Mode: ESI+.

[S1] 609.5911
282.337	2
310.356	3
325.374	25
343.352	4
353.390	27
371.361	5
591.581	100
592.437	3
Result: Likely formula C38H76N2O3 ([M+H]+, ion C38H77N2O3+). Class: Fatty Acyls. This scan alone may not settle the call. tR 22.2 min.
Peaks: 591.581 C38H75N2O2+; 371.361 C22H47N2O2+; 353.390 C23H49N2+

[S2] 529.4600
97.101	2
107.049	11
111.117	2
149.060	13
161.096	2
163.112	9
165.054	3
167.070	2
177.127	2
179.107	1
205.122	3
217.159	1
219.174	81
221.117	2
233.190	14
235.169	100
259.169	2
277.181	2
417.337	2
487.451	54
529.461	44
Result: Best ion formula, uncertain: C35H61O3+. tR 22.4 min.
Possible structures for C35H60O3 [M+H]+ (probability): CCCCCCCCCCCCCCCCCCOC(=O)C=Cc1cc(C(C)(C)C)c(O)c(C(C)(C)C)c1 (12%); not listed (88%)
Peaks: 529.461 precursor; 487.451 C33H59O2+; 235.169 C15H23O2+; 233.190 C16H25O+; 219.174 C15H23O+; 163.112 C11H15O+; 149.060 C9H9O2+; 107.049 C7H7O+

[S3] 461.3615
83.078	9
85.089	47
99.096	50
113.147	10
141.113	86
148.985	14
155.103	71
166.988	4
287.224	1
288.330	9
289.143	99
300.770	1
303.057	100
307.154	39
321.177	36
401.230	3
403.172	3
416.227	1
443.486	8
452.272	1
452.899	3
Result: Composition C29H49O4+; not identified further. This scan alone may not settle the call. Some main peaks are unassigned, so the spectrum may be mixed. tR 22.5 min.

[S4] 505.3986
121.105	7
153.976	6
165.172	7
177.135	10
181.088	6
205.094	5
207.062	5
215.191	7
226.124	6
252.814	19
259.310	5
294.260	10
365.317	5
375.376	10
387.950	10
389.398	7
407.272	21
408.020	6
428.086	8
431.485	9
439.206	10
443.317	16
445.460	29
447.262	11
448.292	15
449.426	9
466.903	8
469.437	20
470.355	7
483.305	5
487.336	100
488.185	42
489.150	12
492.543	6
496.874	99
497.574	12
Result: Best ion formula, uncertain: C30H53N2O4+. This scan alone may not settle the call. Some main peaks are unassigned, so the spectrum may be mixed. tR 22.5 min.

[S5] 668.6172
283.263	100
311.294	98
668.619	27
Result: Best ion formula, uncertain: C41H82NO5+. tR 22.6 min.
Peaks: 668.619 precursor; 311.294 C20H39O2+; 283.263 C18H35O2+

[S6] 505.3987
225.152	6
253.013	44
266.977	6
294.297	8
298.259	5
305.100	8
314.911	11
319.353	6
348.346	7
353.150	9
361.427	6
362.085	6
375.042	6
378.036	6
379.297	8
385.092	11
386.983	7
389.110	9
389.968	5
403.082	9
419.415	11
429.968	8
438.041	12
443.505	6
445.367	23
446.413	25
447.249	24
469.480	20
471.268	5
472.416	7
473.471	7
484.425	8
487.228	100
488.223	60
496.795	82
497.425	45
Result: Best ion formula, uncertain: C30H53N2O4+. This scan alone may not settle the call. Some main peaks are unassigned, so the spectrum may be mixed. tR 22.7 min.

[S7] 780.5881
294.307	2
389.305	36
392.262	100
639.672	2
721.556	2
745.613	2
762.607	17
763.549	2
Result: Composition C45H83NO7P+; not identified further. This scan alone may not settle the call. tR 22.7 min.

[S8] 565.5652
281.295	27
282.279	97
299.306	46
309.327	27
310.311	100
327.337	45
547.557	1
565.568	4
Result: [M+H]+ of C36H72N2O2; probably N-[2-(hexadecanoylamino)ethyl]octadecanamide, CCCCCCCCCCCCCCCCCC(=O)NCCNC(=O)CCCCCCCCCCCCCCC or a near isomer. Class: Fatty Acyls. tR 22.8 min.
Possible structures for C36H72N2O2 [M+H]+ (probability): N-[2-(hexadecanoylamino)ethyl]octadecanamide, CCCCCCCCCCCCCCCCCC(=O)NCCNC(=O)CCCCCCCCCCCCCCC (73%); not listed (27%)
Peaks: 565.568 precursor; 327.337 C20H43N2O+; 310.311 C20H40NO+; 309.327 C20H41N2+; 299.306 C18H39N2O+; 282.279 C18H36NO+; 281.295 C18H37N2+

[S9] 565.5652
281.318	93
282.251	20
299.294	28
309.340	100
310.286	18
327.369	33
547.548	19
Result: Tentatively N-[2-(hexadecanoylamino)ethyl]octadecanamide, CCCCCCCCCCCCCCCCCC(=O)NCCNC(=O)CCCCCCCCCCCCCCC or a related isomer (C36H72N2O2, [M+H]+). This scan alone may not settle the call. tR 22.8 min.
Possible structures for C36H72N2O2 [M+H]+ (probability): N-[2-(hexadecanoylamino)ethyl]octadecanamide, CCCCCCCCCCCCCCCCCC(=O)NCCNC(=O)CCCCCCCCCCCCCCC (69%); not listed (31%)
Peaks: 299.294 C19H39O2+; 281.318 C20H41+

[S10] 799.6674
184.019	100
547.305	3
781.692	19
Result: Best ion formula, uncertain: C46H92N2O6P+. This scan alone may not settle the call. tR 22.8 min.

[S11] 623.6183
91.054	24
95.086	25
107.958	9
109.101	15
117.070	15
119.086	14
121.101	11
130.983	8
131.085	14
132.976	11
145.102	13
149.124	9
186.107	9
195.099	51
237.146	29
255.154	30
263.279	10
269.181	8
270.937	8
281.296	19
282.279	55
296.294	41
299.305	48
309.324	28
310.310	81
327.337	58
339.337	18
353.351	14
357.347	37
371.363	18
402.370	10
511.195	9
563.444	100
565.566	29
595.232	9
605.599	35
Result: Likely inorganic or metal-containing ion. This scan alone may not settle the call. tR 22.8 min.

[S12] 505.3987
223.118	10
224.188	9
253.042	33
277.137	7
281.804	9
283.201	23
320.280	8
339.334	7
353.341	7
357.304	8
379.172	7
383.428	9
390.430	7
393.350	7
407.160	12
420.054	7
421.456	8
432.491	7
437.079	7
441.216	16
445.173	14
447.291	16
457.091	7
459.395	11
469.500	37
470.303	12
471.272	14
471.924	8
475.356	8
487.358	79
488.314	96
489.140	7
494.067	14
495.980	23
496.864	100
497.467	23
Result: Best ion formula, uncertain: C30H53N2O4+. This scan alone may not settle the call. tR 22.8 min.

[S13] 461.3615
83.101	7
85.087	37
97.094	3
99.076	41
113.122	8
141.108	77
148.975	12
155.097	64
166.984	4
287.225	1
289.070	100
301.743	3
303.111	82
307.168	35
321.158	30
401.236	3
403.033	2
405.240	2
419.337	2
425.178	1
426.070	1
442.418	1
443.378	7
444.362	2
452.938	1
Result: Composition C29H49O4+; not identified further. This scan alone may not settle the call. Some main peaks are unassigned, so the spectrum may be mixed. tR 22.9 min.

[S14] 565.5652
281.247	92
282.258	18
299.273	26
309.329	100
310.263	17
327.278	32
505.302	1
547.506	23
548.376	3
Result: Tentatively N-[2-(hexadecanoylamino)ethyl]octadecanamide, CCCCCCCCCCCCCCCCCC(=O)NCCNC(=O)CCCCCCCCCCCCCCC or a related isomer (C36H72N2O2, [M+H]+). This scan alone may not settle the call. tR 23.0 min.
Possible structures for C36H72N2O2 [M+H]+ (probability): N-[2-(hexadecanoylamino)ethyl]octadecanamide, CCCCCCCCCCCCCCCCCC(=O)NCCNC(=O)CCCCCCCCCCCCCCC (69%); not listed (31%)
Peaks: 309.329 C20H41N2+; 299.273 C22H35+; 281.247 C18H33O2+

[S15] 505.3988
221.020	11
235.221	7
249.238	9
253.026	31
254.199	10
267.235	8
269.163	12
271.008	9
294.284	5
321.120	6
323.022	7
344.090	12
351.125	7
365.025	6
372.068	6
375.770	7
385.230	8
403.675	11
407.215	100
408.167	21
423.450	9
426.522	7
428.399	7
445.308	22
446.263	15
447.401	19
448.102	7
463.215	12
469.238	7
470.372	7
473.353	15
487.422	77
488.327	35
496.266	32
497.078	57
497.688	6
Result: Best ion formula, uncertain: C30H53N2O4+. This scan alone may not settle the call. Some main peaks are unassigned, so the spectrum may be mixed. tR 23.0 min.

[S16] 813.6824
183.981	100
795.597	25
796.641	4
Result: Best ion formula, uncertain: C47H94N2O6P+. This scan alone may not settle the call. tR 23.2 min.

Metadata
Species: Homo sapiens
Instrument: LTQ Velos ETD
Method: lipidomics LC-MS/MS positive mode
Clinical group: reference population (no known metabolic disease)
Material: cerebrospinal fluid
Dataset: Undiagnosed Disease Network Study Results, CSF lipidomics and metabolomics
